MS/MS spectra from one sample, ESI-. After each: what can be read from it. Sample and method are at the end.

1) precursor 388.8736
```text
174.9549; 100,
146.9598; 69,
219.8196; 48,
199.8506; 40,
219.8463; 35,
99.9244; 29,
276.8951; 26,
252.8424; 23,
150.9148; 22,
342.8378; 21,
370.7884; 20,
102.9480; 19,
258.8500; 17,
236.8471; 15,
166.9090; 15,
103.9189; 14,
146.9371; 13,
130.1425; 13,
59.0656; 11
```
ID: Reads as inorganic or metal-containing ion. The spectrum may be mixed. It comes off at 1.1 min. CE 40.

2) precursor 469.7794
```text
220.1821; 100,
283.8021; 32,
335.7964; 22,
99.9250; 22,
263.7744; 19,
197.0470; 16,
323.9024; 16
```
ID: Reads as inorganic or metal-containing ion. It comes off at 1.1 min. CE 40.

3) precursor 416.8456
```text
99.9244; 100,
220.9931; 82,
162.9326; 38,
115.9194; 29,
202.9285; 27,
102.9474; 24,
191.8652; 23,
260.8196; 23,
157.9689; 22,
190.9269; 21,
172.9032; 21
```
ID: Reads as inorganic or metal-containing ion. It comes off at 1.1 min. CE 40.

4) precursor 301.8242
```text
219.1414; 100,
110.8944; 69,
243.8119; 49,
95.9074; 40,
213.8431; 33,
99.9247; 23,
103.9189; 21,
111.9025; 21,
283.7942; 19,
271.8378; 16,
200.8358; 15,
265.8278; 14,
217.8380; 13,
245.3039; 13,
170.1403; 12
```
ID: Reads as inorganic or metal-containing ion. It comes off at 1.1 min. CE 40.

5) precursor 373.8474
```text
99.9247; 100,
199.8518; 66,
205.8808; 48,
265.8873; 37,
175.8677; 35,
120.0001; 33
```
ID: Reads as inorganic or metal-containing ion. It comes off at 1.1 min. CE 40.

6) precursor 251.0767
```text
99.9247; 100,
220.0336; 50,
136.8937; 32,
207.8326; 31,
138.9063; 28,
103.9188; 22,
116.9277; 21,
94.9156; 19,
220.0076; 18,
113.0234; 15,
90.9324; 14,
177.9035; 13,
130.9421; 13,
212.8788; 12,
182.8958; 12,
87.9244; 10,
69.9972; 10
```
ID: Reads as inorganic or metal-containing ion. The spectrum may be mixed. It comes off at 1.1 min. CE 40.

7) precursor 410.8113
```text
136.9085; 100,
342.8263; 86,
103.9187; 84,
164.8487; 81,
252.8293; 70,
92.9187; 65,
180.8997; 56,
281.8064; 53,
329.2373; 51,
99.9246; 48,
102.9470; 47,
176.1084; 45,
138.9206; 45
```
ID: Reads as inorganic or metal-containing ion. It comes off at 1.1 min. CE 40.

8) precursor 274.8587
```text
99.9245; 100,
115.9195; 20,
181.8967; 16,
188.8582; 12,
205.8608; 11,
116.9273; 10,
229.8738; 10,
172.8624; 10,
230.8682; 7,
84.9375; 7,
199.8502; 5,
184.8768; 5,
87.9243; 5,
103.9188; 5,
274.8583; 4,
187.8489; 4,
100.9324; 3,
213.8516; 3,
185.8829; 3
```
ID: Reads as inorganic or metal-containing ion. It comes off at 1.1 min. CE 40.

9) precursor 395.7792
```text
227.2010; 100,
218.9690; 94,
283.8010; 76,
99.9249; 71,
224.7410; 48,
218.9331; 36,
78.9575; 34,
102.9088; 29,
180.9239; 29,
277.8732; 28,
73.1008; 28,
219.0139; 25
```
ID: Reads as inorganic or metal-containing ion. It comes off at 1.1 min. CE 40.

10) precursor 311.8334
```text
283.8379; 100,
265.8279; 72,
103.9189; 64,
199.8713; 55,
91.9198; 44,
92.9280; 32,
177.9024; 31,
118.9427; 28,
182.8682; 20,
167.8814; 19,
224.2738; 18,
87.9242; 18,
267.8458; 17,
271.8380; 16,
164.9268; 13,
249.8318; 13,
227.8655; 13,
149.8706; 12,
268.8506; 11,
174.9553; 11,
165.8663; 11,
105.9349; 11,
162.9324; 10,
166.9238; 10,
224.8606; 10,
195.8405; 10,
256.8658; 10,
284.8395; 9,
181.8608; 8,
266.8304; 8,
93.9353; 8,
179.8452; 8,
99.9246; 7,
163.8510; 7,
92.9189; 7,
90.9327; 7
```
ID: Reads as inorganic or metal-containing ion. The spectrum may be mixed. It comes off at 1.1 min. CE 40.

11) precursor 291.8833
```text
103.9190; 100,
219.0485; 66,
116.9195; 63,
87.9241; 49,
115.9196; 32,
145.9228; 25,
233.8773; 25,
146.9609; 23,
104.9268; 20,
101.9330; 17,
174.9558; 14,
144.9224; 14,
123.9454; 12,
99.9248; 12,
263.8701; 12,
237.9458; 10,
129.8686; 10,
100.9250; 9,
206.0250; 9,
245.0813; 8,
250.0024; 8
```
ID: Reads as inorganic or metal-containing ion. It comes off at 1.1 min. CE 40.

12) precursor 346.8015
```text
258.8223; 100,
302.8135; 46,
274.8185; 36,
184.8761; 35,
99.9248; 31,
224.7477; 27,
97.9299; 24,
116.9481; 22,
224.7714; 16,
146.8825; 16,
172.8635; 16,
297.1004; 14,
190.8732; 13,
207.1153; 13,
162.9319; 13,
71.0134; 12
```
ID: Reads as inorganic or metal-containing ion. The spectrum may be mixed. It comes off at 1.1 min. CE 40.

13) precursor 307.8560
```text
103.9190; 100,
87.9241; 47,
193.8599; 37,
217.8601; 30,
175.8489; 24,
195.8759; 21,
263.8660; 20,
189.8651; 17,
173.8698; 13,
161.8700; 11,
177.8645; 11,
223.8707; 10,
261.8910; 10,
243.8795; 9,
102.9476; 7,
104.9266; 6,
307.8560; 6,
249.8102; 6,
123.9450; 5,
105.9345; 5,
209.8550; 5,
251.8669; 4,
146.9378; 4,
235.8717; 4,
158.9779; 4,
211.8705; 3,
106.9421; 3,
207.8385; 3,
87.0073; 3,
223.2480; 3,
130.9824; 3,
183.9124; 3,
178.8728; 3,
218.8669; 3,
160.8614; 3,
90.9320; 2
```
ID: Reads as inorganic or metal-containing ion. It comes off at 1.1 min. CE 40.

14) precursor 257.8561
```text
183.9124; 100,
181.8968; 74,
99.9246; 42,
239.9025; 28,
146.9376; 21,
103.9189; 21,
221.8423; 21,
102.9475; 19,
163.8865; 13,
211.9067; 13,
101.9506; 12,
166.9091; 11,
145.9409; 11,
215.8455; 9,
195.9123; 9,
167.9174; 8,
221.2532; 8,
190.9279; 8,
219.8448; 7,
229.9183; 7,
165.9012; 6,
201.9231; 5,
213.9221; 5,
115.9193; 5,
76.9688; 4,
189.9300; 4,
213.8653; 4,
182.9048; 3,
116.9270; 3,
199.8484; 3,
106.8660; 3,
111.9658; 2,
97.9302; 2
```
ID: Reads as inorganic or metal-containing ion. The spectrum may be mixed. It comes off at 1.1 min. CE 40.

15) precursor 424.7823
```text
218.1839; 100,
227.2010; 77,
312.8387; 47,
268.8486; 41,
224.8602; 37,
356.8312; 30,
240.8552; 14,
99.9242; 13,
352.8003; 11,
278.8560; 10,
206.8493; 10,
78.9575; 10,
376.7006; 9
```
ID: Reads as inorganic or metal-containing ion. The spectrum may be mixed. It comes off at 1.1 min. CE 40.

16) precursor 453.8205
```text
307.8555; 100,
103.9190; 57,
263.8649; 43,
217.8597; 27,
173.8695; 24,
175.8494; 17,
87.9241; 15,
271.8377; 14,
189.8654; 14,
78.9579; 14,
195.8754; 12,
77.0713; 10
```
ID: Reads as inorganic or metal-containing ion. The spectrum may be mixed. It comes off at 1.1 min. CE 40.

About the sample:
Species: Edwardsiella tarda
Instrument: Agilent 6470A
Preparation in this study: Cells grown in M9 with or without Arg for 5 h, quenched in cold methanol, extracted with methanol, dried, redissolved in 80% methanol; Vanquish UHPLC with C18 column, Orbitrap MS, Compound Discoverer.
Treatment: control (no arginine)
Strain: ATCC 15947
Time: 5 h
Material: Bacterial cells
Medium: M9 minimal medium
Project: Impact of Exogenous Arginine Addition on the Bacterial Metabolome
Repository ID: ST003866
